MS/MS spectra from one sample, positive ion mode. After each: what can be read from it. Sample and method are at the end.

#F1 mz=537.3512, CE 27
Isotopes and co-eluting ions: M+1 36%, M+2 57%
447.320, 5 | 459.320, 23 | 477.330, 100 = C30H46NaO3+ loss of C2H4O2 | 537.351, 19 = C32H50NaO5+ precursor
Call: Ion formula probably C32H50NaO5+. Observed at 5.9 min.
Structure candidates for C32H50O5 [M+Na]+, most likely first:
Alisol B 23-acetate, CC(=O)OC(CC(C)C1=C2CC(O)C3C4(C)CCC(=O)C(C)(C)C4CCC3(C)C2(C)CC1)C1OC1(C)C, p=0.37
Integracide B, C=C(CCC(C)C1CC=C2C3=C(C(O)C(OC(C)=O)C21C)C1(C)CC(O)C(O)C(C)(C)C1CC3)C(C)C, p=0.09
other, p=0.54

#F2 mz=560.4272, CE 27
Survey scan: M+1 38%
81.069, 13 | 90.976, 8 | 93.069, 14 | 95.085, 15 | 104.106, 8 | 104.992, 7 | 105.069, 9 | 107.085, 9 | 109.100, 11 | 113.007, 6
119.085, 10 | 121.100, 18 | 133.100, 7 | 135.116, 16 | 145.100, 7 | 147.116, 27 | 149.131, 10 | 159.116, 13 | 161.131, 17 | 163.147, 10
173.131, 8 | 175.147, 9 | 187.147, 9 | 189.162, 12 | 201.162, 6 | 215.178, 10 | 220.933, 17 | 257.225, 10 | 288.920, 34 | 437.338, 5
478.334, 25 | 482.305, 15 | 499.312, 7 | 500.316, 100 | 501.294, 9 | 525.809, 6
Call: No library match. Formula: undetermined. By mass alone: 161.131 C12H17+, 149.131 C11H17+, 147.116 C11H15+, 145.100 C11H13+, 135.116 C10H15+, 121.100 C9H13+, 119.085 C9H11+, 109.100 C8H13+, 107.085 C8H11+, 105.069 C8H9+, 104.106 C5H14NO+, 95.085 C7H11+, 93.069 C7H9+, 81.069 C6H9+. Observed at 5.7 min.

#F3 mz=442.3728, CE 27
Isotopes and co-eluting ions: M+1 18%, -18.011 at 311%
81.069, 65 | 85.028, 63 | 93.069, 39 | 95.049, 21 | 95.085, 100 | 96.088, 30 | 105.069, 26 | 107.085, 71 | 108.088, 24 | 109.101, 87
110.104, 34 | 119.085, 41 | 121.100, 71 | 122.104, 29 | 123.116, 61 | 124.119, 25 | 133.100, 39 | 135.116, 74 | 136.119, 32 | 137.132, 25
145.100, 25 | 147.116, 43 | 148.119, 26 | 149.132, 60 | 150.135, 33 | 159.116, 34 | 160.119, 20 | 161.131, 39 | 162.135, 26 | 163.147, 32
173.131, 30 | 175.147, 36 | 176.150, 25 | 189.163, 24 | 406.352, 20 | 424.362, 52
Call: Ion formula C30H49O2+; adduct and structure open. Class: Prenol lipids. What was isolated is the M+1 isotope of that ion. Observed at 5.9 min.

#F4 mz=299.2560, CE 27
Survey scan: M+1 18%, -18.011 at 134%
81.069, 81 = C6H9+ | 83.085, 41 = C6H11+ | 95.085, 100 = C7H11+ | 97.100, 79 = C7H13+ | 109.101, 39 = C8H13+ | 119.085, 38 = C9H11+ | 123.116, 39 = C9H15+ | 133.100, 31 = C10H13+ | 137.131, 51 = C10H17+ | 148.817, 31
148.826, 29 | 148.838, 61 | 148.847, 73 | 148.859, 36 | 161.131, 32 = C12H17+ | 211.208, 32 | 236.772, 27 | 249.918, 30 | 258.895, 28 | 292.242, 31
297.357, 30
Call: Likely formula C18H34O3 ([M+H]+, ion C18H35O3+). Class: Fatty Acyls. A better scan would help confirm this. Observed at 5.8 min.

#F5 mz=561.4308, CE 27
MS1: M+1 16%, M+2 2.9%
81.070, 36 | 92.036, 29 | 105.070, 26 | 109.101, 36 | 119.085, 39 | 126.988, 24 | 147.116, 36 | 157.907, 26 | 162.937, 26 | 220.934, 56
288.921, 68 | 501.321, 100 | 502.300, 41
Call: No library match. Formula: undetermined. By mass alone: 147.116 C11H15+, 119.085 C9H11+, 109.101 C8H13+, 105.070 C8H9+, 81.070 C6H9+. Observed at 5.8 min.

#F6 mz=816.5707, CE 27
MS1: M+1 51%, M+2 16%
86.096, 2 | 124.999, 2 | 184.072, 100 = C5H15NO4P+ | 185.075, 3 | 186.076, 1 | 780.548, 4 = C44H79NO8P+ loss of 2 H2O | 798.553, 1
Call: Ion formula probably C44H83NO10P+. Class: Glycerophospholipids. Observed at 5.8 min.

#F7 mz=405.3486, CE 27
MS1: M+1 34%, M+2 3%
81.069, 15 = C6H9+ | 95.085, 23 = C7H11+ | 105.069, 6 = C8H9+ | 107.085, 14 = C8H11+ | 109.101, 18 = C8H13+ | 119.085, 13 = C9H11+ | 121.100, 17 = C9H13+ | 123.116, 13 = C9H15+ | 133.100, 10 = C10H13+ | 135.116, 14 = C10H15+
145.100, 11 = C11H13+ | 147.116, 15 = C11H15+ | 149.132, 14 = C11H17+ | 159.116, 17 = C12H15+ | 161.131, 13 = C12H17+ | 163.147, 9 = C12H19+ | 171.116, 7 = C13H15+ | 173.131, 13 = C13H17+ | 175.147, 9 = C13H19+ | 185.131, 9 = C14H17+
187.147, 10 = C14H19+ | 189.163, 8 = C14H21+ | 199.147, 11 = C15H19+ | 201.162, 10 = C15H21+ | 213.162, 11 = C16H21+ | 215.178, 8 = C16H23+ | 225.162, 7 = C17H21+ | 227.178, 8 = C17H23+ | 241.193, 9 = C18H25+ | 253.193, 7 = C19H25+
255.209, 9 = C19H27+ | 267.209, 9 = C20H27+ | 269.225, 8 = C20H29+ | 281.224, 9 = C21H29+ | 295.240, 8 = C22H31+ | 405.349, 100 = C30H45+ precursor
Call: Ion formula probably C30H45+. Observed at 5.9 min.

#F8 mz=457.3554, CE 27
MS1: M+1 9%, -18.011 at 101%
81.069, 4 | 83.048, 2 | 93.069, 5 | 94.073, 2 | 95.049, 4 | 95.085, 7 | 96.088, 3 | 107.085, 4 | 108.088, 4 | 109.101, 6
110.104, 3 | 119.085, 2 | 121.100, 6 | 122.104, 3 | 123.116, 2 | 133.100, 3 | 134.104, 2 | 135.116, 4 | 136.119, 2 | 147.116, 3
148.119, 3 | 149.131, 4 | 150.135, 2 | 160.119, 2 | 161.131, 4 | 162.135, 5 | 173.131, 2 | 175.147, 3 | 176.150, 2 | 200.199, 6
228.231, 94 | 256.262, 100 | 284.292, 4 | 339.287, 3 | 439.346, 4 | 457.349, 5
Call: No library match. Formula candidates: C27H45N4O2+ 0.09. By mass alone: 121.100 C9H13+, 109.101 C8H13+, 95.085 C7H11+. Observed at 5.8 min.

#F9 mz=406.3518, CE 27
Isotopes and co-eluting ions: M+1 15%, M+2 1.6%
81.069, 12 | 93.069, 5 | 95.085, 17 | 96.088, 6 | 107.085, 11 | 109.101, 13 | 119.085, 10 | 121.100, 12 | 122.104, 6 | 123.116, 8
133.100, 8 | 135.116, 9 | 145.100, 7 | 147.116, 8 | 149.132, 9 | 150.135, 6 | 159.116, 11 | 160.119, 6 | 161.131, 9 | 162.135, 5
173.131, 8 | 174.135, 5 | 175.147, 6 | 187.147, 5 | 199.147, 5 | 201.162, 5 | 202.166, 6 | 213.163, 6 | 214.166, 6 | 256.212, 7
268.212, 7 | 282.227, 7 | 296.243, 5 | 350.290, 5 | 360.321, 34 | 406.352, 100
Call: Ion formula probably C30H45+. What was isolated is the M+1 isotope of that ion. Observed at 5.9 min.

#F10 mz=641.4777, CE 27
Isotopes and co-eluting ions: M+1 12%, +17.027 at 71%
81.069, 62 = C6H9+ | 83.049, 37 = C5H7O+ | 83.085, 42 = C6H11+ | 93.069, 54 = C7H9+ | 95.049, 43 = C6H7O+ | 95.085, 52 = C7H11+ | 97.101, 65 = C7H13+ | 99.080, 43 = C6H11O+ | 105.069, 33 = C8H9+ | 107.085, 43 = C8H11+
109.100, 47 = C8H13+ | 119.085, 45 = C9H11+ | 121.100, 36 = C9H13+ | 125.095, 97 = C8H13O+ | 126.098, 26 | 131.085, 27 = C10H11+ | 133.100, 27 = C10H13+ | 135.116, 36 = C10H15+ | 139.111, 100 = C9H15O+ | 140.114, 47
142.109, 25 | 147.115, 30 = C11H15+ | 151.110, 65 = C10H15O+ | 161.132, 42 = C12H17+ | 163.110, 32 = C11H15O+ | 179.142, 27 = C12H19O+ | 189.111, 76 = C9H17O4+ | 193.120, 31 = C12H17O2+ | 209.871, 25 | 223.131, 67 = C13H19O3+
277.214, 97 = C18H29O2+ | 278.218, 74 | 293.209, 40 = C18H29O3+ | 294.213, 40 | 408.790, 28 | 616.231, 26
Call: Ion formula probably C33H69O11+. This ion alone may not settle the call. Observed at 5.8 min.

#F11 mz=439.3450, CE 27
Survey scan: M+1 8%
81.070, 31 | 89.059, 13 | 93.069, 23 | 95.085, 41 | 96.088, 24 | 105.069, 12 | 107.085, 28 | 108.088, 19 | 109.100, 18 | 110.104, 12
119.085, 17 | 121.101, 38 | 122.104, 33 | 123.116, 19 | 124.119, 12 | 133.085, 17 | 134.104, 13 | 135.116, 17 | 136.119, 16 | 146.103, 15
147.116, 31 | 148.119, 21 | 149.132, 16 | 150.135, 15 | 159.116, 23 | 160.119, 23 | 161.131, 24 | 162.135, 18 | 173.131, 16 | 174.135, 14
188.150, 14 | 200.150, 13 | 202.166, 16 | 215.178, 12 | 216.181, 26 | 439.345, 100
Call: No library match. Formula: undetermined. By mass alone: 161.131 C12H17+, 159.116 C12H15+, 149.132 C11H17+, 147.116 C11H15+, 135.116 C10H15+, 123.116 C9H15+, 121.101 C9H13+, 119.085 C9H11+, 109.100 C8H13+, 107.085 C8H11+, 105.069 C8H9+, 95.085 C7H11+, 93.069 C7H9+, 89.059 C4H9O2+, 81.070 C6H9+. Observed at 5.7 min.

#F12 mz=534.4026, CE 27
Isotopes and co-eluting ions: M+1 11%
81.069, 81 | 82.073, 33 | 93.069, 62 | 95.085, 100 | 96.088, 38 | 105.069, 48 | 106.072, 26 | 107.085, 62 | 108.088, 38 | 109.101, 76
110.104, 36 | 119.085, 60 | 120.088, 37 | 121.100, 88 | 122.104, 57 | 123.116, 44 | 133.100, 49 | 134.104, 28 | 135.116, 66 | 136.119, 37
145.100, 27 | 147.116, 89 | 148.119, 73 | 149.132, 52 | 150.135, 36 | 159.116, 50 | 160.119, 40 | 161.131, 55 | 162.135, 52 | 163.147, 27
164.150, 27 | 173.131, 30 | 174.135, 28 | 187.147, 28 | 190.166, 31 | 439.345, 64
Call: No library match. Formula: undetermined. By mass alone: 173.131 C13H17+, 161.131 C12H17+, 159.116 C12H15+, 149.132 C11H17+, 147.116 C11H15+, 145.100 C11H13+, 135.116 C10H15+, 133.100 C10H13+, 123.116 C9H15+, 121.100 C9H13+, 119.085 C9H11+, 109.101 C8H13+, 107.085 C8H11+, 105.069 C8H9+, 95.085 C7H11+, 93.069 C7H9+, 81.069 C6H9+. Observed at 5.7 min.

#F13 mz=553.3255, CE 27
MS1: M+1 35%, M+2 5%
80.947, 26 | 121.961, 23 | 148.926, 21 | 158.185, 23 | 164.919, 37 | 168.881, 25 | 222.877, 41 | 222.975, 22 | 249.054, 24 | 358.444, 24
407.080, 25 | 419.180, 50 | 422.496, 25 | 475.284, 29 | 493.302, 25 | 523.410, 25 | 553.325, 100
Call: Ion formula probably C32H50KO5+. This ion alone may not settle the call. Observed at 5.8 min.

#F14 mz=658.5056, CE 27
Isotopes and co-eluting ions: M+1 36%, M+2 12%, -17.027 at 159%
82.044, 5 | 86.123, 4 | 87.043, 9 = C4H7O2+ | 89.059, 97 = C4H9O2+ | 122.949, 5 | 133.085, 100 = C6H13O3+ | 148.823, 4 | 148.834, 7 | 148.845, 10 | 148.856, 8
148.865, 6 | 156.112, 10 | 158.055, 6 | 164.980, 4 | 177.111, 38 = C8H17O4+ | 203.037, 5 = C4H11O9+ | 237.066, 5 | 328.831, 8 | 409.691, 5 | 442.470, 5
455.167, 17 | 459.277, 16 = C20H43O11+ | 489.516, 5 | 523.153, 10
Call: Likely formula C33H68O11 ([M+NH4]+, ion C33H72NO11+). Observed at 5.9 min.
Structure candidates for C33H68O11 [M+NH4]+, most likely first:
C13-Alcohol-10-ethoxylate, CCCCCCCCCCCCCOCCOCCOCCOCCOCCOCCOCCOCCOCCOCCO, p=0.22
CCCCCCCCCCCC(C)OCCOCCOCCOCCOCCOCCOCCOCCOCCOCCO, p=0.20
CC(C)CCCCCCCCCCOCCOCCOCCOCCOCCOCCOCCOCCOCCOCCO, p=0.05
other, p=0.53

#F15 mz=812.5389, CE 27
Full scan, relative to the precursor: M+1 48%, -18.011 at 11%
86.096, 4 | 104.106, 1 | 124.999, 1 | 184.072, 100 = C5H15NO4P+ | 794.532, 1 | 812.540, 3 = C44H79NO10P+ precursor
Call: Likely the lipid PC 36:5;O2 (C44H78NO10P, [M+H]+). Observed at 5.7 min.

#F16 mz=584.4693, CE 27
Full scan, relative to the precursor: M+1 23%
87.044, 6 = C4H7O2+ | 89.059, 96 = C4H9O2+ | 103.039, 5 = C4H7O3+ | 131.070, 5 = C6H11O3+ | 133.085, 100 = C6H13O3+ | 146.888, 4 | 177.111, 37 = C8H17O4+ | 196.782, 4 | 215.185, 4 | 221.137, 6 = C10H21O5+
255.010, 5 | 278.920, 5 | 283.174, 4 = C12H27O7+ | 320.174, 5 | 327.200, 8 = C14H31O8+ | 371.224, 37 = C16H35O9+ | 406.731, 4 | 415.356, 5
Call: Tentatively CCCCCCCCCCCCCCOCCOCCOCCOCCOCCOCCOCCOCCO or a related isomer (C30H62O9, [M+NH4]+). Class: Organooxygen compounds. Observed at 5.8 min.
Structure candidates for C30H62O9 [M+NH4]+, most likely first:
CCCCCCCCCCCCCCOCCOCCOCCOCCOCCOCCOCCOCCO, p=0.59
other, p=0.41

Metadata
Organism or sample type: Helicoverpa armigera
Acquired on: Thermo Fusion Tribrid Orbitrap
Sample metadata: treatment: artificial diet with rCanPI-7 protease inhibitor; method: positive mode; material: whole larvae; medium: artificial diet; time: early response (0.5-6 h); sample source: Early
Dataset: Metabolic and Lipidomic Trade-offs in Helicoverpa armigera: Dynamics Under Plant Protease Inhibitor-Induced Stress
